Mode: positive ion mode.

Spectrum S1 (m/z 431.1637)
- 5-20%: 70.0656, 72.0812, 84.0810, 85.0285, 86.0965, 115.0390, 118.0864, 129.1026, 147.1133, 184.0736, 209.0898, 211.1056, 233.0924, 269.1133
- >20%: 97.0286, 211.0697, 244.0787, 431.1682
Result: Neutral losses: C6H10O5 to 269.1133. Small ions: 85.0285 C4H5O2+, 84.0810 C5H10N+, 70.0656 C4H8N+. Possible markers: 84.0810 (lysine or pipecolate immonium), 70.0656 (proline immonium). No formula scored well. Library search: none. RT 0.3 min.

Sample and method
Species: Mus musculus
MS platform: Q Exactive
Preparation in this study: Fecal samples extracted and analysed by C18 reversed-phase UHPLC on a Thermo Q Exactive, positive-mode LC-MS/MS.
Time: day 4 of sleep disruption
Latitude and longitude as deposited: 42.06 N, 87.67 W
Material: feces
Strain: C57BL/6N
Treatment: sleep disruption
Method: C18 RP UHPLC, Q Exactive, positive mode
Medium: high-fat diet
Title: ONR MouseStudy
